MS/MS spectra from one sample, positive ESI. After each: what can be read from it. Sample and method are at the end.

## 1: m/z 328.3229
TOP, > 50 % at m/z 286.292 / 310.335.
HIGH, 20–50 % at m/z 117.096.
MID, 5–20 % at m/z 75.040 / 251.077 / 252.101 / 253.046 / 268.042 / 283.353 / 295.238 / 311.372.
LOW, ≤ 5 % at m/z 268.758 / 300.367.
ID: Tentative composition C20H42NO2+. Some main peaks are unassigned, so the spectrum may be mixed. tR 581 s.

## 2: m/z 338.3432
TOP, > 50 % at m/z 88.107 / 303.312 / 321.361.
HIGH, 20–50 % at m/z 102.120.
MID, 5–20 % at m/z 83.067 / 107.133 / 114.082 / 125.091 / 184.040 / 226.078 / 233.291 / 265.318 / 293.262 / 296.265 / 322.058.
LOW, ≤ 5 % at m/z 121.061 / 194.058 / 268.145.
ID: Tentative composition C22H44NO+. This scan alone may not settle the call. Some main peaks are unassigned, so the spectrum may be mixed. tR 583 s.

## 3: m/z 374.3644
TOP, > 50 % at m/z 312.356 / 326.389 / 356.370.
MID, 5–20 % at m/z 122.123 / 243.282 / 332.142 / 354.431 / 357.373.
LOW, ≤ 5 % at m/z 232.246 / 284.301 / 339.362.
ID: Tentative composition C22H48NO3+. This scan alone may not settle the call. Some main peaks are unassigned, so the spectrum may be mixed. tR 584 s.

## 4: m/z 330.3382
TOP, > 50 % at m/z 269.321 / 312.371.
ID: Ion formula C20H44NO2+; adduct and structure open. Some main peaks are unassigned, so the spectrum may be mixed. tR 585 s.

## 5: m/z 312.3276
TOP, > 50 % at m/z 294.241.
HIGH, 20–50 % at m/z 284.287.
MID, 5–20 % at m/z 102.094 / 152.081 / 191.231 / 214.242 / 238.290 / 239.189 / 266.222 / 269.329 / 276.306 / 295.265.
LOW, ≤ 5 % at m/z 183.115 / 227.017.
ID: Tentative composition C20H42NO+. This scan alone may not settle the call. Some main peaks are unassigned, so the spectrum may be mixed. tR 586 s.

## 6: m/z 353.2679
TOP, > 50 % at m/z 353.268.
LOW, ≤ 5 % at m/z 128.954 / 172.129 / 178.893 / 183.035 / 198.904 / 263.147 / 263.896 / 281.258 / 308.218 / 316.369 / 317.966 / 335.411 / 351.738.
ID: Tentative composition C19H38NaO4+. This ion alone may not settle the call. tR 586 s.

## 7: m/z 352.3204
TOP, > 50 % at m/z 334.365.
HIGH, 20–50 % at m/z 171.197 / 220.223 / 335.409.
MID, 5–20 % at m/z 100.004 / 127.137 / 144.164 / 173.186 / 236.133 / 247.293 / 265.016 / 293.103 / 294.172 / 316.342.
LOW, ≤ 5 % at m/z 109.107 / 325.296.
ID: Tentative composition C20H43NNaO2+. This ion alone may not settle the call. Some main peaks are unassigned, so the spectrum may be mixed. tR 590 s.

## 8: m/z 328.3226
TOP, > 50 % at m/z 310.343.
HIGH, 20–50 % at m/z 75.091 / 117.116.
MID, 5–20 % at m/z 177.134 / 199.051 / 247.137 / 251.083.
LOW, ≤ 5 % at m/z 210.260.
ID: Ion formula C20H42NO2+; adduct and structure open. This scan alone may not settle the call. Some main peaks are unassigned, so the spectrum may be mixed. tR 591 s.

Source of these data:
Organism or sample type: Homo sapiens
Acquired on: LTQ Orbitrap Velos
Study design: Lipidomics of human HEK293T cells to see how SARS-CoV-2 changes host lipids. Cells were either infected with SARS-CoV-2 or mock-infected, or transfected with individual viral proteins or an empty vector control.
This injection: time: 48 h; strain: HEK293T; material: cells; treatment: viral protein orf8 plasmid
Title: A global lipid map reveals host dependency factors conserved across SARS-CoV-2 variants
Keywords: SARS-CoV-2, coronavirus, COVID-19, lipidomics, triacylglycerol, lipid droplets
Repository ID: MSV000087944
